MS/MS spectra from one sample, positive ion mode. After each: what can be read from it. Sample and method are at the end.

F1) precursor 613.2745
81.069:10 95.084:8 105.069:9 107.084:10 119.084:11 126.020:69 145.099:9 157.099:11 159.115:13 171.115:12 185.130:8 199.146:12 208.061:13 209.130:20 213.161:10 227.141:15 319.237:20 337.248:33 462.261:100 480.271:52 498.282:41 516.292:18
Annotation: Tentative composition C26H47N2O10S2+. What was isolated is the M+2 isotope of that ion. Retention time: 5.5 min.

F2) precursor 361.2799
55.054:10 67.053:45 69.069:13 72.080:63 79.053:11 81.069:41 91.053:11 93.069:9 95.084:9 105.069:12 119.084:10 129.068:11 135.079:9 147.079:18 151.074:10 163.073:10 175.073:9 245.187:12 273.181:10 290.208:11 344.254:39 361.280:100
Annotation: Losses from the precursor: NH3 to 344.254. By mass alone: 55.054 C4H7+. Formula: undetermined. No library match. Retention time: 5.5 min.

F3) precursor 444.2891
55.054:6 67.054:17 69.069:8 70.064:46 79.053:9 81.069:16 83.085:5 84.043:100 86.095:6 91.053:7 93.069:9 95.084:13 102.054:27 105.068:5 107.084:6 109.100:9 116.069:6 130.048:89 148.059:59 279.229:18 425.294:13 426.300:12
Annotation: By mass alone: 67.054 C5H7+, 55.054 C4H7+. Formula: undetermined. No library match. Retention time: 5.7 min.

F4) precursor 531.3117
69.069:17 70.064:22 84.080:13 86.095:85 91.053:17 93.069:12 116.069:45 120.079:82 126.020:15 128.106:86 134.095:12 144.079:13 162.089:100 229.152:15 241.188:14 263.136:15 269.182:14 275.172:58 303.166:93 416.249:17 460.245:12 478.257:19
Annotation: The ion is C26H47N2O7S+. A better scan would help confirm this. Retention time: 5.7 min.

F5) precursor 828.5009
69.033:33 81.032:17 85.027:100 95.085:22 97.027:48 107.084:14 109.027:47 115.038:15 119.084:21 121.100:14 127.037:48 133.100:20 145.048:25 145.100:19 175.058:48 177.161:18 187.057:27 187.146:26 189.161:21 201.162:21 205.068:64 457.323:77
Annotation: Formula: undetermined. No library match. Retention time: 5.9 min.

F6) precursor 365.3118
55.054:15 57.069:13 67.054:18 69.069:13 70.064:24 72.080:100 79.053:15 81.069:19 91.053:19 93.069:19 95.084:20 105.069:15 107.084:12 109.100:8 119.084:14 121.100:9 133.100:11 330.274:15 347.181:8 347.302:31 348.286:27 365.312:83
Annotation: Losses from the precursor: H2O + NH3 to 330.274. By mass alone: 67.054 C5H7+, 57.069 C4H9+, 55.054 C4H7+. Formula: undetermined. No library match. Retention time: 5.9 min.

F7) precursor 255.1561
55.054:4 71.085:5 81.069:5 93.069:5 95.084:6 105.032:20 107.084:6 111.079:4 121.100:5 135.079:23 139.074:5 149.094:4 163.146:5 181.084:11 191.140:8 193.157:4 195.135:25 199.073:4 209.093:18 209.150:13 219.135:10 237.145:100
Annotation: Tentative composition C12H24NaO4+. A better scan would help confirm this. Retention time: 5.9 min.
Peak formulas, by exact mass: m/z 237.145 C12H22NaO3+; m/z 195.135 C10H20NaO2+; m/z 181.084 C8H14NaO3+; m/z 139.074 C6H12NaO2+; m/z 135.079 C7H12NaO+; m/z 111.079 C5H12NaO+; m/z 71.085 C5H11+

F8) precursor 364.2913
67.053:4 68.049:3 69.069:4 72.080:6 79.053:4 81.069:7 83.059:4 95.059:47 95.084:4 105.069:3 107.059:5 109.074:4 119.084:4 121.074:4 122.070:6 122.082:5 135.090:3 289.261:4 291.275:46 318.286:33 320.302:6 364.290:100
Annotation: Losses from the precursor: CO2 to 320.302, CH2O2 to 318.286. By mass alone: 122.082 C4H12NO3+. Formula: undetermined. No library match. Retention time: 6.0 min.

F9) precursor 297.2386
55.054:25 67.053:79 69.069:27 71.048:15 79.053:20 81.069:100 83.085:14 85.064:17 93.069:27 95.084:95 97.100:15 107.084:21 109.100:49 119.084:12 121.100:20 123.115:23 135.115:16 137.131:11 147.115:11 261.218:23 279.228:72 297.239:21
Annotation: Losses from the precursor: H2O to 279.228, 2 H2O to 261.218. By mass alone: 55.054 C4H7+. Formula: undetermined. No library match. Retention time: 6.3 min.

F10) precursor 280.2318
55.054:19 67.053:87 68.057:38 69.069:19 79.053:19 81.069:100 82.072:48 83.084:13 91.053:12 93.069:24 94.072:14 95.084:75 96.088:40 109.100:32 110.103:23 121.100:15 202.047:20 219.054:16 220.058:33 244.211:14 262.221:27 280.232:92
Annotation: Losses from the precursor: H2O to 262.221, 2 H2O to 244.211. By mass alone: 55.054 C4H7+. Formula: undetermined. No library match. Retention time: 6.4 min.

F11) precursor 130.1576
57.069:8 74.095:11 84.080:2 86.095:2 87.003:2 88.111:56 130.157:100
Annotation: Losses from the precursor: C3H6 to 88.111, C4H8 to 74.095. By mass alone: 57.069 C4H9+. Formula: undetermined. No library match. Retention time: 6.7 min.

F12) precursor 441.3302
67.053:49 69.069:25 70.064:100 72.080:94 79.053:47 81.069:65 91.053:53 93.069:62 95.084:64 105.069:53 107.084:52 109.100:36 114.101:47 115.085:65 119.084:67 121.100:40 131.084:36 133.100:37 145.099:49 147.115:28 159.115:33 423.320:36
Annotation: Losses from the precursor: H2O to 423.320. Formula: undetermined. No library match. Retention time: 6.7 min.

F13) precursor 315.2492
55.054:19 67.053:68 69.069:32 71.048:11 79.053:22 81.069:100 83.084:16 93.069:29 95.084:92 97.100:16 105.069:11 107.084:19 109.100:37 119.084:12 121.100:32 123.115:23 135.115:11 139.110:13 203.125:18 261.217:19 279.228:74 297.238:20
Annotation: Losses from the precursor: H2O to 297.238, 2 H2O to 279.228, 3 H2O to 261.217. By mass alone: 55.054 C4H7+. Formula: undetermined. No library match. Retention time: 6.7 min.

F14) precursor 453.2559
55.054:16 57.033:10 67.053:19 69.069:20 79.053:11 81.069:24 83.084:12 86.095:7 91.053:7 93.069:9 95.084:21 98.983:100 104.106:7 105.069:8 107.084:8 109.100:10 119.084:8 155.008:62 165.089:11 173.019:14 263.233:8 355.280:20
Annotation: Losses from the precursor: H3PO4 to 355.280. By mass alone: 57.033 C3H5O+, 55.054 C4H7+. Formula: undetermined. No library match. Retention time: 6.8 min.

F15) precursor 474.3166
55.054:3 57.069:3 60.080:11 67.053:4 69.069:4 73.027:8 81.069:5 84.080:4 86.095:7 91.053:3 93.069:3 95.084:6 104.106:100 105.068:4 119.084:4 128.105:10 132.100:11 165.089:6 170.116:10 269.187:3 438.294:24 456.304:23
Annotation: Losses from the precursor: H2O to 456.304, 2 H2O to 438.294. By mass alone: 60.080 C3H10N+. Formula: undetermined. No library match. Retention time: 7.0 min.

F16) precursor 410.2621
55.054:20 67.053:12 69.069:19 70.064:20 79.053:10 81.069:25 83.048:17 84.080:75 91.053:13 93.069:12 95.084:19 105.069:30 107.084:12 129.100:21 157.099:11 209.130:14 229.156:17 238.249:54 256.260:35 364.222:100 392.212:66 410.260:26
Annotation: By mass alone: 55.054 C4H7+. Formula: undetermined. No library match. Retention time: 7.0 min.

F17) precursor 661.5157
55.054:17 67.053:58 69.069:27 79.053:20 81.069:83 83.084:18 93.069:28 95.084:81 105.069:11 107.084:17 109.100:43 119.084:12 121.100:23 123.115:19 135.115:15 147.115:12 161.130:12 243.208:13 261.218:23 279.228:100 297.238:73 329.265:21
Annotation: By mass alone: 55.054 C4H7+. Formula: undetermined. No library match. Retention time: 7.1 min.

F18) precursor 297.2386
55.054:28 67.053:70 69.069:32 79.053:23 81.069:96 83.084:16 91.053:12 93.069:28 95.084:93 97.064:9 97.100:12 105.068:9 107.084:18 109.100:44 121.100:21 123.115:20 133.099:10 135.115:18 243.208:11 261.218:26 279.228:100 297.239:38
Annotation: Losses from the precursor: H2O to 279.228, 2 H2O to 261.218. By mass alone: 55.054 C4H7+. Formula: undetermined. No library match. Retention time: 7.1 min.

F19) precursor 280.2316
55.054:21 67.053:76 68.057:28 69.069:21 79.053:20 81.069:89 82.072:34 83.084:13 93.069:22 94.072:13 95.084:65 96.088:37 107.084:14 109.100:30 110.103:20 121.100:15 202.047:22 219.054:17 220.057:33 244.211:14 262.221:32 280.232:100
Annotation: Losses from the precursor: H2O to 262.221, 2 H2O to 244.211. By mass alone: 55.054 C4H7+. Formula: undetermined. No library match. Retention time: 7.1 min.

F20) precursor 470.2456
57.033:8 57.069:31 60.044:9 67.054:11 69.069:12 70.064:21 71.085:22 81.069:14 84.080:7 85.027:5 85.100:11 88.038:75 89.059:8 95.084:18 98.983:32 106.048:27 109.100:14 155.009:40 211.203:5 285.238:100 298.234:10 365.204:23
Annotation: By mass alone: 67.054 C5H7+, 60.044 C2H6NO+, 57.069 C4H9+, 57.033 C3H5O+. Formula: undetermined. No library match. Retention time: 7.2 min.

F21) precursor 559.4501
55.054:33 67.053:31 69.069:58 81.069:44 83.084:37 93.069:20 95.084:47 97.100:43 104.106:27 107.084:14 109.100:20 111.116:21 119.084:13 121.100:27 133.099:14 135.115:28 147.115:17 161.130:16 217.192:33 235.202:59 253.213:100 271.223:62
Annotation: By mass alone: 55.054 C4H7+. Formula: undetermined. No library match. Retention time: 7.2 min.

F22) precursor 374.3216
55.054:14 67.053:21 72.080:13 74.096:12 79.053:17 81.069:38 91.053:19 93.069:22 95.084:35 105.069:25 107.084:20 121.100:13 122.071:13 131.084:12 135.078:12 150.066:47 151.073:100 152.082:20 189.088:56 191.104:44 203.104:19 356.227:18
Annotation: By mass alone: 152.082 C7H10N3O+, 122.071 C6H8N3+, 55.054 C4H7+. Formula: undetermined. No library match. Retention time: 7.3 min.

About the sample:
Sample origin: Mus musculus
Mass spectrometer: Q Exactive
Study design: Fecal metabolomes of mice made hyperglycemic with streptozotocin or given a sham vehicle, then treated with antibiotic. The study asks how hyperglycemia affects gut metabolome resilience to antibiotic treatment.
Strain: C57BL/6J
Material: feces
Method: Q Exactive
Study: Hyperglycemic Gut Antibiotic Resilience
Keywords: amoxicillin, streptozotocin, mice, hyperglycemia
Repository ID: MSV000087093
